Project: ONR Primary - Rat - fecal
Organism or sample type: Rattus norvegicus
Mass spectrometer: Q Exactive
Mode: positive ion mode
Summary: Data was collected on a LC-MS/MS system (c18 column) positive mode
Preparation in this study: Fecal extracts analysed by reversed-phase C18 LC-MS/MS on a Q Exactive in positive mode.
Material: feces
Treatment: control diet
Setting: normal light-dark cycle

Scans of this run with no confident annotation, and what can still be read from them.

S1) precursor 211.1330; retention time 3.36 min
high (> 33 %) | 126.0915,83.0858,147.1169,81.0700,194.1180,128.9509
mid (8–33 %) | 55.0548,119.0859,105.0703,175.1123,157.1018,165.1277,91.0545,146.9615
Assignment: Ion formula C12H19O3+; adduct and structure open. Estimated probability 1.00.
Annotated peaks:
m/z 55.0548 C4H7+
m/z 81.0700 C6H9+
m/z 83.0858 C6H11+
m/z 91.0545 C7H7+
m/z 105.0703 C8H9+
m/z 119.0859 C9H11+ loss of C3H8O3
m/z 147.1169 C11H15+ loss of CH2O2 + H2O
m/z 157.1018 C12H13+ loss of 3 H2O
m/z 165.1277 C11H17O+ loss of CH2O2
m/z 175.1123 C12H15O+ loss of 2 H2O

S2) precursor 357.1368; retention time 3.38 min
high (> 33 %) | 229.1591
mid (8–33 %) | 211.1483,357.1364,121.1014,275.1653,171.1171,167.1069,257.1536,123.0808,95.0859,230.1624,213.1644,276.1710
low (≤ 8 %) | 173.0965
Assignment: Ion C17H25O6S+, likely [M+H]+ of C17H24O6S; structure open. Estimated probability 0.72.
Annotated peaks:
m/z 95.0859 C7H11+
m/z 121.1014 C9H13+
m/z 123.0808 C8H11O+
m/z 167.1069 C10H15O2+
m/z 171.1171 C13H15+
m/z 173.0965 C12H13O+
m/z 211.1483 C16H19+
m/z 213.1644 C16H21+
m/z 229.1591 C16H21O+
m/z 257.1536 C17H21O2+ loss of H4O4S
m/z 275.1653 C17H23O3+ loss of H2O3S
m/z 357.1364 C17H25O6S+ (precursor)

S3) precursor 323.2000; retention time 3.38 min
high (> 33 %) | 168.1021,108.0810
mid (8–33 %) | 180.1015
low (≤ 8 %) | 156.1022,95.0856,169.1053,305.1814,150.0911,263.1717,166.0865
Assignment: Fragments with one fitting formula: 108.0810 C7H10N+, 95.0856 C7H11+.

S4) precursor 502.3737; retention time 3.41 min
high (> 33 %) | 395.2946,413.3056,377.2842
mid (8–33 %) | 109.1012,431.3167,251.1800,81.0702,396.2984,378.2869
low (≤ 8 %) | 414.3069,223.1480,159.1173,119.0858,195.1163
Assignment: Ion C27H52NO7+, likely [M+NH4]+ of C27H48O7; structure open.

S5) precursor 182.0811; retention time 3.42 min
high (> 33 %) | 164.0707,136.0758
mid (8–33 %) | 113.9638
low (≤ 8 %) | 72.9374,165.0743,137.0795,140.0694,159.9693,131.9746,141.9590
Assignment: Ion C9H12NO3+, likely [M+H]+ of C9H11NO3; structure open. Estimated probability 0.87.
Possible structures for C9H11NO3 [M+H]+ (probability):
Tyrosine, NC(Cc1ccc(O)cc1)C(=O)O: 13%
other: 87%
Annotated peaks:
m/z 136.0758 C8H10NO+ loss of CH2O2
m/z 164.0707 C9H10NO2+ loss of H2O

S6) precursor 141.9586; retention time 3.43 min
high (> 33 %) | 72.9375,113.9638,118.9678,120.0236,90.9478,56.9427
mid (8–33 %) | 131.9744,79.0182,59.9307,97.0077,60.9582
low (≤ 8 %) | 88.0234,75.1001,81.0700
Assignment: Likely inorganic or metal-containing ion. Estimated probability 0.80.

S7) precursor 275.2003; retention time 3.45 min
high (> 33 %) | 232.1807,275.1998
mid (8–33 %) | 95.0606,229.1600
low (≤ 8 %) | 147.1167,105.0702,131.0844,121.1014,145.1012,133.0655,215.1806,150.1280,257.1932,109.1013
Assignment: Tentative composition C18H27O2+.

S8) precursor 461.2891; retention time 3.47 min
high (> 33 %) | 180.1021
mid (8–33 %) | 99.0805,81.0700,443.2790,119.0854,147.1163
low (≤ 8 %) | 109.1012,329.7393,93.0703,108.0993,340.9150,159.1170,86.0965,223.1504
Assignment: Tentative composition C27H41O6+. This scan alone may not settle the call. Much of the strong signal is not assigned to this ion.

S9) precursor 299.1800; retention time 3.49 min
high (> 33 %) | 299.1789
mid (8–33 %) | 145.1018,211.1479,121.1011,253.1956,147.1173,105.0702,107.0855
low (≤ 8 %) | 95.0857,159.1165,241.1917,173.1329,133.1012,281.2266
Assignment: Fragments with one fitting formula: 147.1173 C11H15+, 133.1012 C10H13+, 121.1011 C9H13+, 107.0855 C8H11+, 105.0702 C8H9+, 95.0857 C7H11+. Candidate ion formulas, none certain: C23H23+ 0.25.

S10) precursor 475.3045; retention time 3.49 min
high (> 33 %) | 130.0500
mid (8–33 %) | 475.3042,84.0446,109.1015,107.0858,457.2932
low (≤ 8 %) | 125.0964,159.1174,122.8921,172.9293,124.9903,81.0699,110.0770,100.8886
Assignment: Fragments with one fitting formula: 159.1174 C12H15+, 130.0500 C5H8NO3+, 125.0964 C8H13O+, 109.1015 C8H13+, 107.0858 C8H11+, 84.0446 C4H6NO+, 81.0699 C6H9+.

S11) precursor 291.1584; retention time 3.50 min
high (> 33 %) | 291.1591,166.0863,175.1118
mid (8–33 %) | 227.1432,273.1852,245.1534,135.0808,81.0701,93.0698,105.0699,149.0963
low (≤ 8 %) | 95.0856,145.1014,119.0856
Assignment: Tentative composition C17H23O4+. Estimated probability 0.72.
Annotated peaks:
m/z 81.0701 C6H9+
m/z 93.0698 C7H9+
m/z 95.0856 C7H11+
m/z 105.0699 C8H9+
m/z 119.0856 C9H11+
m/z 135.0808 C9H11O+
m/z 145.1014 C11H13+
m/z 149.0963 C10H13O+
m/z 175.1118 C12H15O+
m/z 227.1432 C16H19O+ loss of CH2O2 + H2O
m/z 245.1534 C16H21O2+ loss of CH2O2
m/z 291.1591 C17H23O4+ (precursor)

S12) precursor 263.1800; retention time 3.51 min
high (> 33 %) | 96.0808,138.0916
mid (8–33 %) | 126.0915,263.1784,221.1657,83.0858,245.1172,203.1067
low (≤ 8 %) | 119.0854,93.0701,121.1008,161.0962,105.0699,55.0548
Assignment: Fragments with one fitting formula: 119.0854 C9H11+, 93.0701 C7H9+, 83.0858 C6H11+.

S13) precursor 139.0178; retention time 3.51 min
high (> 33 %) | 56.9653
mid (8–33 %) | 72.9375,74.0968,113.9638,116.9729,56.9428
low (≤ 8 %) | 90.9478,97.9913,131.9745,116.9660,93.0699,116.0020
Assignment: Likely inorganic or metal-containing ion. Estimated probability 0.80.

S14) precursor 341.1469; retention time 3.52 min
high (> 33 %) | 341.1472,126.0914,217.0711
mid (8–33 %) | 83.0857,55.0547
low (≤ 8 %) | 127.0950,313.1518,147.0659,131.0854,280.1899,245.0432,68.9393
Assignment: Tentative composition C17H22N2NaO4+. This scan alone may not settle the call. Estimated probability 0.76.
Annotated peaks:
m/z 55.0547 C4H7+
m/z 83.0857 C6H11+
m/z 126.0914 C7H12NO+
m/z 131.0854 C10H11+
m/z 147.0659 C6H11O4+
m/z 217.0711 C10H12NNaO3+•
m/z 313.1518 C16H22N2NaO3+ loss of CO
m/z 341.1472 C17H22N2NaO4+ (precursor)

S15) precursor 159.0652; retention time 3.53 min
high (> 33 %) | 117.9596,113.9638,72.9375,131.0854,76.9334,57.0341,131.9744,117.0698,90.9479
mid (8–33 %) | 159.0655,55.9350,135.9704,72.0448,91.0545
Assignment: Tentative composition C7H11O4+. This scan alone may not settle the call. Much of the strong signal is not assigned to this ion.

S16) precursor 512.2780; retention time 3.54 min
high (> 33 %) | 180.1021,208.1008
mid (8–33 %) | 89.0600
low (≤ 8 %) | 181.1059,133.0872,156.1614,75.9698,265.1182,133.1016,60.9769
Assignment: Tentative composition C25H42N3O6S+. Estimated probability 0.50.
Annotated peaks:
m/z 180.1021 C10H14NO2+
m/z 208.1008 C8H18NO3S+

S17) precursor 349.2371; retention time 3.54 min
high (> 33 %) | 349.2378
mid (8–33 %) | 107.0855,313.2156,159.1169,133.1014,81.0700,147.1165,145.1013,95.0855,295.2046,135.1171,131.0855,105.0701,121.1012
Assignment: [M+H]+ of C21H32O4; best candidate, uncertain: Alfadolone, CC12CC(=O)C3C(CCC4CC(O)CCC43C)C1CCC2C(=O)CO. Estimated probability 0.61.
Possible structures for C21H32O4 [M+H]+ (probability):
Alfadolone, CC12CC(=O)C3C(CCC4CC(O)CCC43C)C1CCC2C(=O)CO: 61%
CC(=O)C1CCC2C3CCC4CC(O)C(O)CC4(C)C3C(=O)CC12C: 7%
CC(=O)C1(O)CCC2C3CCC4CC(O)CCC4(C)C3C(=O)CC21C: 7%
CC1(O)CCC2C(CCC3C2C(=O)CC2(C)C(C(=O)CO)CCC32)C1: 6%
CC12CC(=O)C(O)CC1CCC1C2CCC2(C)C(C(=O)CO)CCC12: 3%
other: 16%
Annotated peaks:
m/z 81.0700 C6H9+
m/z 95.0855 C7H11+
m/z 105.0701 C8H9+
m/z 107.0855 C8H11+
m/z 121.1012 C9H13+
m/z 131.0855 C10H11+
m/z 133.1014 C10H13+
m/z 135.1171 C10H15+
m/z 145.1013 C11H13+
m/z 147.1165 C11H15+
m/z 159.1169 C12H15+
m/z 295.2046 C21H27O+ loss of 3 H2O
m/z 313.2156 C21H29O2+ loss of 2 H2O
m/z 349.2378 C21H33O4+ (precursor)

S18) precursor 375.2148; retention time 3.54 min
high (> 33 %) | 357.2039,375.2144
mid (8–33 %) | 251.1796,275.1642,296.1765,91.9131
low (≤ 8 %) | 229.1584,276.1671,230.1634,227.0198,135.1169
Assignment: [M+Na]+ of C20H32O5; best candidate, uncertain: Prostaglandin E2, CCCCCC(O)C=CC1C(O)CC(=O)C1CC=CCCCC(=O)O. Estimated probability 0.69.
Possible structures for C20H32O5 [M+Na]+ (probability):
Prostaglandin E2, CCCCCC(O)C=CC1C(O)CC(=O)C1CC=CCCCC(=O)O: 69%
PGI2, CCCCCC(O)C=CC1C(O)CC2OC(=CCCCC(=O)O)CC21: 8%
other: 23%
Annotated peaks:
m/z 135.1169 C10H15+
m/z 229.1584 C16H21O+
m/z 251.1796 C19H23+
m/z 275.1642 C17H23O3+
m/z 357.2039 C20H30NaO4+ loss of H2O
m/z 375.2144 C20H32NaO5+ (precursor)

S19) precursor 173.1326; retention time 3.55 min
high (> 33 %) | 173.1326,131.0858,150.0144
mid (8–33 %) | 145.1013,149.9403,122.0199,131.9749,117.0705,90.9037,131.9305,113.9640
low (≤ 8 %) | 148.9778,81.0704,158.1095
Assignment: Ion formula C13H17+; adduct and structure open.

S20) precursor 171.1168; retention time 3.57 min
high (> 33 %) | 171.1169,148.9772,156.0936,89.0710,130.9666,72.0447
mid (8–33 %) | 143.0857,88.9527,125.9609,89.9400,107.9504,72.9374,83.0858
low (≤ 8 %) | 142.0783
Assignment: Ion formula C13H15+; adduct and structure open. Possibly formed in the source. Much of the strong signal is not assigned to this ion.

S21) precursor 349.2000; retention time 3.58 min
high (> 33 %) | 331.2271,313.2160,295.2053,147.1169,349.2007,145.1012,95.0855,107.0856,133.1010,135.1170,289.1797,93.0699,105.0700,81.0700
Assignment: Ion formula C20H29O5+; adduct and structure open. Estimated probability 1.00.
Annotated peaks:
m/z 81.0700 C6H9+
m/z 93.0699 C7H9+
m/z 95.0855 C7H11+
m/z 105.0700 C8H9+
m/z 107.0856 C8H11+
m/z 133.1010 C10H13+
m/z 135.1170 C10H15+
m/z 145.1012 C11H13+
m/z 147.1169 C11H15+
m/z 289.1797 C18H25O3+ loss of C2H4O2
m/z 349.2007 C20H29O5+ (precursor)

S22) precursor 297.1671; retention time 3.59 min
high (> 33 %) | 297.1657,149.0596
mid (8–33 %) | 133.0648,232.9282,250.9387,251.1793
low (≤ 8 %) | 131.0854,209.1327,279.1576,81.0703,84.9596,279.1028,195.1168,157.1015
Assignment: Neutral losses: H2O to 279.1576. Fragments with one fitting formula: 157.1015 C12H13+, 131.0854 C10H11+, 81.0703 C6H9+.

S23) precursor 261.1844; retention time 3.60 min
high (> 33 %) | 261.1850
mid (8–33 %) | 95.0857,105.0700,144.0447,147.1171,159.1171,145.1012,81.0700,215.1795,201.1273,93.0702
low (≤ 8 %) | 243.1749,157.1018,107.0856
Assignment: Neutral losses: H2O to 243.1749, CH2O2 to 215.1795. Fragments with one fitting formula: 159.1171 C12H15+, 157.1018 C12H13+, 147.1171 C11H15+, 145.1012 C11H13+, 107.0856 C8H11+, 105.0700 C8H9+, 95.0857 C7H11+, 93.0702 C7H9+, 81.0700 C6H9+.

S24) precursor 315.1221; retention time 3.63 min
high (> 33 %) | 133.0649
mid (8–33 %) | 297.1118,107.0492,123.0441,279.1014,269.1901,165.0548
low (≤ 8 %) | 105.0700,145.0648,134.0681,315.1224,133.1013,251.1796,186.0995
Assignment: Tentatively 6-Hydroxyenterolactone, O=C1OCC(Cc2cccc(O)c2)C1Cc1cc(O)ccc1O or a related isomer (C18H18O5, [M+H]+). Class: Furanoid lignans. Estimated probability 0.52.
Possible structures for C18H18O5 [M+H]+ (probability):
5-Hydroxyenterolactone, O=C1OCC(Cc2cccc(O)c2)C1Cc1cc(O)cc(O)c1: 26%
4'-Hydroxyenterolactone, O=C1OCC(Cc2ccc(O)c(O)c2)C1Cc1cccc(O)c1: 10%
4-Hydroxyenterolactone, O=C1OCC(Cc2cccc(O)c2)C1Cc1ccc(O)c(O)c1: 8%
6'-Hydroxyenterolactone, O=C1OCC(Cc2cc(O)ccc2O)C1Cc1cccc(O)c1: 4%
6-Hydroxyenterolactone, O=C1OCC(Cc2cccc(O)c2)C1Cc1cc(O)ccc1O: 4%
other: 48%
Annotated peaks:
m/z 105.0700 C8H9+
m/z 107.0492 C7H7O+
m/z 123.0441 C7H7O2+
m/z 133.0649 C9H9O+
m/z 145.0648 C10H9O+
m/z 165.0548 C9H9O3+
m/z 279.1014 C18H15O3+ loss of 2 H2O
m/z 297.1118 C18H17O4+ loss of H2O
m/z 315.1224 C18H19O5+ (precursor)

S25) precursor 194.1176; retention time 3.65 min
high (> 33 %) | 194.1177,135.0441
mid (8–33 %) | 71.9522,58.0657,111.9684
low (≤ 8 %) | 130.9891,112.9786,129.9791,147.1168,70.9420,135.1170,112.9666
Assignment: Ion C11H16NO2+, likely [M]+ of C11H16NO2; structure open. Estimated probability 0.81.
Possible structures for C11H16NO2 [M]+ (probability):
(4-carboxyphenyl)methyl-trimethylazanium, C[N+](C)(C)Cc1ccc(C(=O)O)cc1: 48%
(3-carboxyphenyl)methyl-trimethylazanium, C[N+](C)(C)Cc1cccc(C(=O)O)c1: 3%
other: 49%
Annotated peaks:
m/z 58.0657 C3H8N+
m/z 135.0441 C8H7O2+ loss of C3H9N
m/z 194.1177 C11H16NO2+ (precursor)

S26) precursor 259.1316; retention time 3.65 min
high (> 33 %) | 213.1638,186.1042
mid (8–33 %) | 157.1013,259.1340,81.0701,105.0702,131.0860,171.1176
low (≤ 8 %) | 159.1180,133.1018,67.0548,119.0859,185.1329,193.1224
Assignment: Ion C16H19O3+, likely [M+H]+ of C16H18O3; structure open. Estimated probability 0.73.
Possible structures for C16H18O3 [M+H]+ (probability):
Pelubiprofen, CC(C(=O)O)c1ccc(C=C2CCCCC2=O)cc1: 21%
other: 79%
Annotated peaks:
m/z 67.0548 C5H7+
m/z 81.0701 C6H9+
m/z 105.0702 C8H9+
m/z 119.0859 C9H11+
m/z 131.0860 C10H11+
m/z 133.1018 C10H13+
m/z 157.1013 C12H13+
m/z 159.1180 C12H15+
m/z 171.1176 C13H15+ loss of C3H4O3
m/z 185.1329 C14H17+ loss of C2H2O3
m/z 186.1042 C13H14O+•
m/z 193.1224 C12H17O2+ loss of C4H2O
m/z 259.1340 C16H19O3+ (precursor)

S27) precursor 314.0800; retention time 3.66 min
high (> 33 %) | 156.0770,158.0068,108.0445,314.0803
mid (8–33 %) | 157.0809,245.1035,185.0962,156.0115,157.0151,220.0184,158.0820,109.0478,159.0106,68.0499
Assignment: Candidate ion formulas, none certain: C12H16N3O5S+ 0.50. The first would be C12H15N3O5S as [M+H]+. If C12H16N3O5S+: main product ions: 220.0184 C9H6N3O2S+, 156.0770 C6H10N3O2+, 156.0115 C6H6NO2S+, 108.0445 C6H6NO+, 68.0499 C4H6N+.

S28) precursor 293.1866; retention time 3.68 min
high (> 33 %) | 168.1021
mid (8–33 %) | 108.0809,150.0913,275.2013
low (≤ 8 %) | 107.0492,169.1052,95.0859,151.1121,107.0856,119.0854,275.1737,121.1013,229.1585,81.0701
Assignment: Ion formula C16H25N2O3+; adduct and structure open. This scan alone may not settle the call. Estimated probability 0.91.
Annotated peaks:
m/z 95.0859 C7H11+
m/z 107.0492 C7H7O+
m/z 107.0856 C8H11+
m/z 108.0809 C7H10N+
m/z 119.0854 C9H11+
m/z 150.0913 C9H12NO+
m/z 151.1121 C10H15O+
m/z 168.1021 C9H14NO2+

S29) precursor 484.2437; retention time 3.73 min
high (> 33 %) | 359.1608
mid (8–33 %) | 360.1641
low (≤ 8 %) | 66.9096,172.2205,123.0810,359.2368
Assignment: Tentative composition C26H34N3O6+. This scan alone may not settle the call. Estimated probability 0.73.
Annotated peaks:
m/z 359.1608 C19H23N2O5+
